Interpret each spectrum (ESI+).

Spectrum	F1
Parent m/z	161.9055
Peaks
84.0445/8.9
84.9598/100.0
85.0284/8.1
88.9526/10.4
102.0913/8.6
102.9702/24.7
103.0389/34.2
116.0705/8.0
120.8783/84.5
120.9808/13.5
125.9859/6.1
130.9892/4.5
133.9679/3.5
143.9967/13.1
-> Reads as inorganic or metal-containing ion. (p = 0.80). Retention 0.7 min.

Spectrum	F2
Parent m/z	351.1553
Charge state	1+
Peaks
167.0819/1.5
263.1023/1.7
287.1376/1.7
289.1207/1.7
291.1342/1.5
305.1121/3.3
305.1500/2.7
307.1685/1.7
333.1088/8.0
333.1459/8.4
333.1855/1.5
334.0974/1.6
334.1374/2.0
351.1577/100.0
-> Precursor loses CH2O2 to 305.1500, C2H6O to 305.1121, C2H4O2 to 291.1342. Small ions: 167.0819 C8H11N2O2+. Formula: undetermined. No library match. Retention 2.1 min.

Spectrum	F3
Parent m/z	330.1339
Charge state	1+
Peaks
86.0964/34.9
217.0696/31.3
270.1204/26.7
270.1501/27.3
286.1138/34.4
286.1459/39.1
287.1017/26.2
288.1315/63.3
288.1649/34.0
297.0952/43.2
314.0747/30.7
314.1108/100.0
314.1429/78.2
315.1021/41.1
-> Best ion formula, uncertain: C18H20NO5+. This spectrum alone may not be enough to confirm it. Much of the strong signal is not assigned to this ion. Retention 2.0 min.

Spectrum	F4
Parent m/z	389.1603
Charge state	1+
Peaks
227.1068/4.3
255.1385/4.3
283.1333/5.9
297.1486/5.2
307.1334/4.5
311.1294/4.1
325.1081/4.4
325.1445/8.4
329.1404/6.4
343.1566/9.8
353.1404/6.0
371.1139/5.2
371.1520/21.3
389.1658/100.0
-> Precursor loses CH2O2 + H2O to 325.1445, C6H10O5 to 227.1068. Formula: undetermined. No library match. Retention 5.0 min.

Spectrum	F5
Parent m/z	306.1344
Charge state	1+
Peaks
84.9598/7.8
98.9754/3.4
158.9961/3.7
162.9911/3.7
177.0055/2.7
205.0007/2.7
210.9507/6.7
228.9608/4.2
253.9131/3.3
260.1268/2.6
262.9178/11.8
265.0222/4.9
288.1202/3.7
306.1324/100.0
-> Formula: undetermined. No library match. Retention 0.7 min.

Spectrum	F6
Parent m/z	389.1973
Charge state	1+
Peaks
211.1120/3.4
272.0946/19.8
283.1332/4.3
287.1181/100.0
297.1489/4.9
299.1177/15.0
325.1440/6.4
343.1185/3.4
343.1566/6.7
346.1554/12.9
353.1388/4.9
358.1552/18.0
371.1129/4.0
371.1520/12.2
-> Best ion formula, uncertain: C23H25N4O2+. (p = 0.58). Retention 5.1 min.
Peak assignments: m/z 272.0946 C18H12N2O+•; m/z 287.1181 C19H15N2O+; m/z 299.1177 C20H15N2O+; m/z 325.1440 C21H17N4+; m/z 346.1554 C21H20N3O2+; m/z 358.1552 C22H20N3O2+

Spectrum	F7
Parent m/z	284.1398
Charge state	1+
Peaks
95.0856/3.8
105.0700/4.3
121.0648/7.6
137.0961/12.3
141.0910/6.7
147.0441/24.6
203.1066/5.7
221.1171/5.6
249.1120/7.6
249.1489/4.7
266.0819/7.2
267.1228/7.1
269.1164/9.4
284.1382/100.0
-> Best ion formula, uncertain: C16H18N3O2+. (p = 0.66). Retention 5.7 min.
Peak assignments: m/z 95.0856 C7H11+; m/z 105.0700 C8H9+; m/z 121.0648 C8H9O+; m/z 137.0961 C9H13O+; m/z 141.0910 C8H13O2+; m/z 147.0441 C9H7O2+; m/z 203.1066 C13H15O2+; m/z 269.1164 C15H15N3O2+•; m/z 284.1382 C16H18N3O2+ (precursor)

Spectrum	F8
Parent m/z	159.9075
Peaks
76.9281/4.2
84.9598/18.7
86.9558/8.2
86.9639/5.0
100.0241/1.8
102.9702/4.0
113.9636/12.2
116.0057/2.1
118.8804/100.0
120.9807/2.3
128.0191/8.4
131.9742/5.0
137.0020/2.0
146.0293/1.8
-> Reads as inorganic or metal-containing ion. (p = 0.65). Retention 0.8 min.

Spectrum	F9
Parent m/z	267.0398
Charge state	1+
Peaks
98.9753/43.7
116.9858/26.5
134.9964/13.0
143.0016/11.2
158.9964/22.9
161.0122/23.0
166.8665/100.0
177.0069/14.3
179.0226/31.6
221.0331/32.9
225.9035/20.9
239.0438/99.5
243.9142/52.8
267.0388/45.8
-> Reads as metal adduct ion. (p = 0.75). Retention 0.7 min.

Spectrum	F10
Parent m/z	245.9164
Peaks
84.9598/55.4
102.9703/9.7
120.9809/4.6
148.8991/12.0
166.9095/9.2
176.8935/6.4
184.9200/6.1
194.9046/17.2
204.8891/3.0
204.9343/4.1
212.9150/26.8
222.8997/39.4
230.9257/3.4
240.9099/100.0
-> Reads as inorganic or metal-containing ion. (p = 0.80). Retention 0.8 min.

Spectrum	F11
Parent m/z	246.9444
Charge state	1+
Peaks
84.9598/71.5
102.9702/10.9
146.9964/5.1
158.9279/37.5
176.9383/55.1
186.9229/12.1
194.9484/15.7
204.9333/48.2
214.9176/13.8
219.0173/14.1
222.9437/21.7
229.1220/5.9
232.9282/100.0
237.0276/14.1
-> Reads as inorganic or metal-containing ion. (p = 0.80). Retention 0.8 min.

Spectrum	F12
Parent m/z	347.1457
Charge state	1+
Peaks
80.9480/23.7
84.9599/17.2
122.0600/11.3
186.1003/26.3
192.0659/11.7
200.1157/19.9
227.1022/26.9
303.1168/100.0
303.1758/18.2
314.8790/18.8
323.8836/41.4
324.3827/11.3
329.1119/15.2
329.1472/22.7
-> Best ion formula, uncertain: C14H23N2O8+. Retention 0.7 min.

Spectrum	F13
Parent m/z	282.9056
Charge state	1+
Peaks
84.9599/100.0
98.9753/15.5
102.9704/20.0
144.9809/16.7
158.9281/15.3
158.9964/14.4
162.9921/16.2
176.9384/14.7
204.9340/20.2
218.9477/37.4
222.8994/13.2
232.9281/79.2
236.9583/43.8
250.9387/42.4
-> Reads as inorganic or metal-containing ion. (p = 0.65). Retention 0.8 min.

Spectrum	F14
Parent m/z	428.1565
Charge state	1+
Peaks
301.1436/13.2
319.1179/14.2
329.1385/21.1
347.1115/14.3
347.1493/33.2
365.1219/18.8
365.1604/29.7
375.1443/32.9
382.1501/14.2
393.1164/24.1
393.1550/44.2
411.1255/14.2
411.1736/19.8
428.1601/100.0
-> Precursor loses CH2O2 to 382.1501. Formula: undetermined. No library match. Retention 4.5 min.

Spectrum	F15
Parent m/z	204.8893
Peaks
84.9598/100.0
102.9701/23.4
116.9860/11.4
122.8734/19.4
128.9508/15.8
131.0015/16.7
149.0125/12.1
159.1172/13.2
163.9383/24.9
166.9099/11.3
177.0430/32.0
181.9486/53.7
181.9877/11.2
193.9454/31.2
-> Reads as inorganic or metal-containing ion. A better scan would help confirm this. (p = 0.78). Retention 0.8 min.

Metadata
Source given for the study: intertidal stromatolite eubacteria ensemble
Mass spectrometer: Q Exactive
Method: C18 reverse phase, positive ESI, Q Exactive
Setting: stromatolite barrage pool
Material: pool water (dissolved organic matter)
Site: S1
Project: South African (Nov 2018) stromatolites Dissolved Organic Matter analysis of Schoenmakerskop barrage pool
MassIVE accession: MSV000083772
